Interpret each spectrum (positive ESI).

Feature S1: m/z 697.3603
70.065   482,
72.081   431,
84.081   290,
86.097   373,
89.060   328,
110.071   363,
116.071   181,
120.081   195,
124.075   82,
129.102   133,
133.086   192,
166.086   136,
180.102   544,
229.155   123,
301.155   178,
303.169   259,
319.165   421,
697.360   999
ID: Low-mass fragments fit 120.081 C8H10N+, 116.071 C5H10NO2+, 110.071 C5H8N3+, 89.060 C4H9O2+, 86.097 C5H12N+, 84.081 C5H10N+, 72.081 C4H10N+, 70.065 C4H8N+. Often a marker: 120.081 (phenylalanine immonium), 110.071 (histidine immonium), 89.060 (polyethylene glycol unit); isomers are possible. It comes off at 187 s.

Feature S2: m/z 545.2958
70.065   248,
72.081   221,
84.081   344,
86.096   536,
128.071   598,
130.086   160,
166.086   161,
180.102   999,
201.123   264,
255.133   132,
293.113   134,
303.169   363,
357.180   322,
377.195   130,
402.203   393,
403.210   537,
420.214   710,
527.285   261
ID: Formula candidates: C28H41N4O7+ (100% of fragment height). Losses from the precursor: H2O to 527.285. Low-mass fragments fit 130.086 C6H12NO2+, 128.071 C6H10NO2+, 86.096 C5H12N+, 84.081 C5H10N+, 72.081 C4H10N+, 70.065 C4H8N+. Often a marker: 86.096 (leucine or isoleucine immonium), 84.081 (lysine or pipecolate immonium), 70.065 (proline immonium); isomers are possible. It comes off at 188 s.

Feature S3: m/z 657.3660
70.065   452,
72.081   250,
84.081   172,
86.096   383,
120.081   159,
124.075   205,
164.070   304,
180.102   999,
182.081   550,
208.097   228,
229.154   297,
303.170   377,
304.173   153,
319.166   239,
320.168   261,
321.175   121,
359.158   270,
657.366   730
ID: Low-mass fragments fit 120.081 C8H10N+, 86.096 C5H12N+, 84.081 C5H10N+, 72.081 C4H10N+, 70.065 C4H8N+. Often a marker: 120.081 (phenylalanine immonium), 86.096 (leucine or isoleucine immonium), 84.081 (lysine or pipecolate immonium); isomers are possible. It comes off at 189 s.

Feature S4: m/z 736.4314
69.034   98 C4H5O+,
73.029   41 C3H5O2+,
73.065   37,
83.049   57 C5H7O+,
87.044   314 C4H7O2+,
89.060   999 C4H9O2+,
95.049   37,
99.044   226 C5H7O2+,
107.070   33,
111.044   129 C6H7O2+,
125.060   64 C7H9O2+,
131.070   51 C6H11O3+,
133.086   542 C6H13O3+,
137.060   41 C8H9O2+,
155.070   138 C8H11O3+,
173.081   52 C8H13O4+,
177.112   122 C8H17O4+,
199.095   33
ID: Likely formula C32H62O17 ([M+NH4]+, ion C32H66NO17+). (p = 0.88). It comes off at 191 s.
Ranked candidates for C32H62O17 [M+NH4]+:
0.12 OCCOCCOCCOCCOCCOCCOCCOC1COC2C(OCCOCCOCCOCCOCCOCCO)COC12 (in silico)
0.88 not listed

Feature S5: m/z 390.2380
84.081   32,
100.076   58 C5H10NO+,
149.023   193 C8H5O3+,
164.070   71 C9H10NO2+,
180.102   31,
218.118   87 C13H16NO2+,
230.117   133 C14H16NO2+,
247.144   999 C14H19N2O2+,
248.127   33,
248.148   74,
265.154   90 C14H21N2O3+,
372.229   33,
390.240   70 precursor
ID: Best ion formula, uncertain: C21H32N3O4+. Another ion of the same compound would help confirm this. (p = 0.53). It comes off at 192 s.

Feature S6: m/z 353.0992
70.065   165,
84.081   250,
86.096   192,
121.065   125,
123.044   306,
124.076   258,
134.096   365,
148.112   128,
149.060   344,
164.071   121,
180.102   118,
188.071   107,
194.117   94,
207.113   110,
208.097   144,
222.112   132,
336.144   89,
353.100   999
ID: Formula candidates: C15H17N2O8+ (96% of fragment height). Low-mass fragments fit 148.112 C10H14N+, 134.096 C9H12N+, 124.076 C7H10NO+, 123.044 C7H7O2+, 86.096 C5H12N+, 84.081 C5H10N+, 70.065 C4H8N+. Often a marker: 86.096 (leucine or isoleucine immonium), 84.081 (lysine or pipecolate immonium), 70.065 (proline immonium); isomers are possible. It comes off at 192 s.

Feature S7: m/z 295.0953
70.065   236 C4H8N+,
84.081   443 C5H10N+,
86.096   168 C5H12N+,
120.081   138 C8H10N+,
121.028   267,
124.076   401 C7H10NO+,
126.091   221 C7H12NO+,
136.076   245 C8H10NO+,
166.086   164 C9H12NO2+,
180.102   331 C10H14NO2+,
181.096   163 C9H13N2O2+,
200.105   140 C11H12N4+•,
211.075   240 C9H12ClN4+ (loss of C4H4O2),
249.122   130,
253.086   372 C11H14ClN4O+ (loss of C2H2O),
267.101   166 C12H16ClN4O+ (loss of CO),
277.085   946 C13H14ClN4O+ (loss of H2O),
295.097   999 precursor
ID: Best ion formula, uncertain: C13H16ClN4O2+. (p = 0.80). It comes off at 193 s.

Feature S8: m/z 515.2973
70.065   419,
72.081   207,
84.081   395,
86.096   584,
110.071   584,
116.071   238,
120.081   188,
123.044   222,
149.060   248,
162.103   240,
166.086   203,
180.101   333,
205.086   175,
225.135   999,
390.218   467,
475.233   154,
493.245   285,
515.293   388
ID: Low-mass fragments fit 120.081 C8H10N+, 116.071 C5H10NO2+, 110.071 C5H8N3+, 86.096 C5H12N+, 84.081 C5H10N+, 72.081 C4H10N+, 70.065 C4H8N+. Often a marker: 120.081 (phenylalanine immonium), 110.071 (histidine immonium), 86.096 (leucine or isoleucine immonium); isomers are possible. It comes off at 193 s.

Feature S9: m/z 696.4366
87.044   161 C4H7O2+,
89.060   999 C4H9O2+ from *CCOCCO,
131.070   45 C6H11O3+,
133.086   579 C6H13O3+ from *CCOCCOCCO,
177.112   144 C8H17O4+ from *CCOCCOCCOCCO
ID: Likely HO-PEG15-OH, OCCOCCOCCOCCOCCOCCOCCOCCOCCOCCOCCOCCOCCOCCOCCO (C30H62O16, [M+NH4]+). Likely class: Organooxygen compounds. (p = 0.89). It comes off at 193 s.
Ranked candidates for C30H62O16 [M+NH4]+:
0.89 HO-PEG15-OH, OCCOCCOCCOCCOCCOCCOCCOCCOCCOCCOCCOCCOCCOCCOCCO
0.11 not listed

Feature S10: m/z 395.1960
84.081   36,
86.096   41 C5H12N+,
120.081   60 C8H10N+,
124.076   77 C7H10NO+,
180.102   36,
212.107   40,
226.122   39,
271.120   999 C16H17NO3+•,
272.127   299 C16H18NO3+,
395.198   235 precursor
ID: Best ion formula, uncertain: C23H27N2O4+. (p = 0.81). It comes off at 193 s.

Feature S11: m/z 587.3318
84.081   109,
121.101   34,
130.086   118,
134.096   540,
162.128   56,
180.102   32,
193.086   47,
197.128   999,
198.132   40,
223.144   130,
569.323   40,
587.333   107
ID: Formula candidates: C32H47N2O8+ (94% of fragment height). The first would be C32H46N2O8 as [M+H]+. Assuming C32H47N2O8+: main product ions: 569.323 C32H45N2O7+, 223.144 C12H19N2O2+, 197.128 C10H17N2O2+, 193.086 C11H13O3+, 162.128 C11H16N+, 134.096 C9H12N+, 130.086 C6H12NO2+, 84.081 C5H10N+. It comes off at 195 s.

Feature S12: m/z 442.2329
70.065   31,
86.096   36,
89.060   170,
124.076   42 C7H10NO+,
133.086   60,
136.075   32,
141.066   77 C6H9N2O2+,
166.086   108 C9H12NO2+,
180.102   219 C10H14NO2+,
288.122   999 C16H18NO4+,
289.126   92,
299.138   262 C17H19N2O3+,
300.121   164,
303.169   63 C17H23N2O3+,
317.149   632 C17H21N2O4+,
318.153   80,
442.235   62 precursor
ID: [M+H]+ of C24H31N3O5; a weak lead is Tyr-Phe-Leu, CC(C)CC(NC(=O)C(Cc1ccccc1)NC(=O)C(N)Cc1ccc(O)cc1)C(=O)O or something close to it. A better scan would help confirm this. (p = 0.51). It comes off at 195 s.
Ranked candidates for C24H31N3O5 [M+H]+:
0.08 Tyr-Phe-Leu, CC(C)CC(NC(=O)C(Cc1ccccc1)NC(=O)C(N)Cc1ccc(O)cc1)C(=O)O
0.08 Tyr-Leu-Phe, CC(C)CC(NC(=O)C(N)Cc1ccc(O)cc1)C(=O)NC(Cc1ccccc1)C(=O)O
0.06 Phe-Tyr-Leu, CC(C)CC(NC(=O)C(Cc1ccc(O)cc1)NC(=O)C(N)Cc1ccccc1)C(=O)O
0.04 Leu-Tyr-Phe, CC(C)CC(N)C(=O)NC(Cc1ccc(O)cc1)C(=O)NC(Cc1ccccc1)C(=O)O
0.74 not listed

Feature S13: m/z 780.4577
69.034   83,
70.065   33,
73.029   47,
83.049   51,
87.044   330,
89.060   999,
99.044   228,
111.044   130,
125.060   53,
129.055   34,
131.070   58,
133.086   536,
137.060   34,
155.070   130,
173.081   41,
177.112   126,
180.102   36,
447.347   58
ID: Low-mass fragments fit 155.070 C8H11O3+, 133.086 C6H13O3+, 125.060 C7H9O2+, 99.044 C5H7O2+, 89.060 C4H9O2+, 87.044 C4H7O2+, 83.049 C5H7O+, 69.034 C4H5O+. Often a marker: 133.086 (polyethylene glycol unit), 89.060 (polyethylene glycol unit); isomers are possible. It comes off at 195 s.

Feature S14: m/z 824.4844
69.034   107 C4H5O+,
70.065   62,
73.029   57 C3H5O2+,
83.049   47 C5H7O+,
86.097   90,
87.044   303 C4H7O2+,
89.060   999 C4H9O2+,
95.049   48 C6H7O+,
99.044   171 C5H7O2+,
107.070   47 C4H11O3+,
111.044   117 C6H7O2+,
125.059   54 C7H9O2+,
131.070   82 C6H11O3+,
133.086   587 C6H13O3+,
155.070   115 C8H11O3+,
177.112   135 C8H17O4+,
180.102   141 C10H14NO2+,
182.081   72 C9H12NO3+
ID: Best ion formula, uncertain: C36H74NO19+. (p = 0.59). It comes off at 199 s.
Ranked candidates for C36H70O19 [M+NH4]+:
0.09 OCCOCCOCCOCCOCCOCCOCCOCCOC1COC2C(OCCOCCOCCOCCOCCOCCOCCO)COC12 (in silico)
0.03 OCCOCCOCCOCCOCCOCCOCCOCCOCCOC1COC2C(OCCOCCOCCOCCOCCOCCO)COC12 (in silico)
0.88 not listed

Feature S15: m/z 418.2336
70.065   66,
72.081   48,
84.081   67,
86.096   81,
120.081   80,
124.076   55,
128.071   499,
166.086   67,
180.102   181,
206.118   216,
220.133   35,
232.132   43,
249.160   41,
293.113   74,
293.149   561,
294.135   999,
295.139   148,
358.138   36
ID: Formula candidates: C22H32N3O5+ (92% of fragment height). Low-mass fragments fit 128.071 C6H10NO2+, 120.081 C8H10N+, 86.096 C5H12N+, 84.081 C5H10N+, 70.065 C4H8N+. It comes off at 200 s.

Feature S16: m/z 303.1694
124.076   232 C7H10NO+,
138.091   38,
180.102   999 C10H14NO2+,
181.105   45,
257.128   101 C15H17N2O2+ (loss of C2H6O),
258.111   37,
303.169   47 precursor
ID: Best ion formula, uncertain: C17H23N2O3+. (p = 0.53). It comes off at 202 s.

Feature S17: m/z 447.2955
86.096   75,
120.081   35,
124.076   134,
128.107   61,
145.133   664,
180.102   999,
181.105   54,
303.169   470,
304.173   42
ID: Formula candidates: C24H39N4O4+ (87% of fragment height). Low-mass fragments fit 145.133 C7H17N2O+, 128.107 C7H14NO+, 124.076 C7H10NO+, 86.096 C5H12N+. It comes off at 203 s.

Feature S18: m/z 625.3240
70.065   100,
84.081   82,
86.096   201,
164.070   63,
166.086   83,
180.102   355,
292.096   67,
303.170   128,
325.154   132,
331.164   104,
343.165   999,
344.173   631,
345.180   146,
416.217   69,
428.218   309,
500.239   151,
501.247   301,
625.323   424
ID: Low-mass fragments fit 86.096 C5H12N+, 84.081 C5H10N+, 70.065 C4H8N+. Often a marker: 86.096 (leucine or isoleucine immonium); isomers are possible. It comes off at 203 s.

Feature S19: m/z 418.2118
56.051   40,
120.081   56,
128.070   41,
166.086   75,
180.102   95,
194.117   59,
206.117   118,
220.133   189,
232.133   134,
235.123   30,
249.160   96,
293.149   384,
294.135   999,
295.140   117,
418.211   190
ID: Low-mass fragments fit 120.081 C8H10N+. It comes off at 207 s.

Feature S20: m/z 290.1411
81.070   47 C6H9+,
86.006   52 C3H4NS+,
107.086   45 C8H11+,
109.101   63 C8H13+,
124.076   162 C7H10NO+,
132.011   270 C4H6NO2S+,
136.076   57 C8H10NO+,
166.086   194 C9H12NO2+,
174.087   36,
184.115   325 C10H18NS+,
187.079   159 C9H15O2S+,
226.126   279 C12H20NOS+ (loss of CH2O2 + H2O),
230.121   821 C11H20NO2S+ (loss of C2H4O2),
231.124   47,
244.136   526 C12H22NO2S+ (loss of CH2O2),
245.142   33,
259.144   103,
290.141   999 precursor
ID: Best ion formula, uncertain: C13H24NO4S+. Likely class: Carboxylic acids and derivatives. (p = 0.71). It comes off at 208 s.

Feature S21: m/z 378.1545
70.065   285 C4H8N+,
86.096   119 C5H12N+,
123.044   170 C7H7O2+,
124.076   152 C7H10NO+,
147.044   173 C9H7O2+,
166.086   149 C9H12NO2+,
179.070   135 C10H11O3+,
231.065   226 C13H11O4+,
236.038   772,
254.138   194 C13H20NO4+,
283.096   347 C17H15O4+ (loss of C2H9NO3),
297.112   123 C18H17O4+ (loss of CH7NO3),
307.096   266 C19H15O4+ (loss of H9NO3),
315.121   104 C18H19O5+ (loss of CH5NO2),
325.107   999 C19H17O5+ (loss of 2 H2O + NH3),
326.110   109,
333.090   177,
343.118   206 C19H19O6+ (loss of H2O + NH3)
ID: Best ion formula, uncertain: C19H24NO7+. A better scan would help confirm this. (p = 0.69). It comes off at 208 s.

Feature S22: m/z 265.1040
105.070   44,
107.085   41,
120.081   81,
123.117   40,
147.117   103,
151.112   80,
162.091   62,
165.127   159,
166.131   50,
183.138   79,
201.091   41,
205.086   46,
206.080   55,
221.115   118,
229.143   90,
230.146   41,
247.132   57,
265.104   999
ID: Losses from the precursor: CO2 to 221.115. Low-mass fragments fit 151.112 C10H15O+, 123.117 C9H15+, 107.085 C8H11+, 105.070 C8H9+. It comes off at 209 s.

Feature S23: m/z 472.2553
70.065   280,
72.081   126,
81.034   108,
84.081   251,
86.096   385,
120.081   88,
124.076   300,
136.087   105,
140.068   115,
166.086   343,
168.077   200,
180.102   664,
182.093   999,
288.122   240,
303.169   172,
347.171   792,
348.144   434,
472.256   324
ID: Low-mass fragments fit 124.076 C7H10NO+, 120.081 C8H10N+, 86.096 C5H12N+, 84.081 C5H10N+, 81.034 C5H5O+, 72.081 C4H10N+, 70.065 C4H8N+. Often a marker: 86.096 (leucine or isoleucine immonium), 84.081 (lysine or pipecolate immonium), 70.065 (proline immonium); isomers are possible. It comes off at 210 s.

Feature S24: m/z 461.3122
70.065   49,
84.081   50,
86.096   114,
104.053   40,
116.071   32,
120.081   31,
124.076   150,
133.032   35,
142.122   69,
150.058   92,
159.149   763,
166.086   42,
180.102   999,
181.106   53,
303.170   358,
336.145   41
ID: Formula candidates: C25H41N4O4+ (78% of fragment height). Low-mass fragments fit 159.149 C8H19N2O+, 124.076 C7H10NO+, 86.096 C5H12N+, 84.081 C5H10N+. It comes off at 210 s.

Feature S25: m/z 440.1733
86.097   84 C5H12N+,
95.085   167 C7H11+,
109.101   322 C8H13+,
124.076   85 C7H10NO+,
133.101   84 C10H13+,
180.102   120 C10H14NO2+,
181.049   565 C9H9O4+,
195.065   82 C10H11O4+,
205.050   162 C11H9O4+,
219.065   140 C12H11O4+,
245.080   168 C14H13O4+,
272.129   91 C16H18NO3+,
273.148   108 C17H21O3+,
301.143   353 C18H21O4+,
316.102   89,
319.154   999 C18H23O5+,
320.157   101,
440.173   812 precursor
ID: Best ion formula, uncertain: C21H30NO7S+. (p = 0.69). It comes off at 211 s.

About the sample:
Sample origin: Homo sapiens
MS platform: Q Exactive
Study design: Human stool samples were stored either dry or in buffer to optimise fecal metabolomics sample handling. Paired samples from the same specimens were compared between the two storage conditions, alongside blanks, washes and standard mixes.
Preparation in this study: Fecal samples (200 mg in 1 ml) extracted and analysed by C18 reversed-phase UHPLC on a Thermo Q Exactive in positive mode.
Treatment: stored dry (no buffer)
Material: stool
Method: C18 RP UHPLC positive, Q Exactive
Project: Neurogerm Core buffer-stored samples.
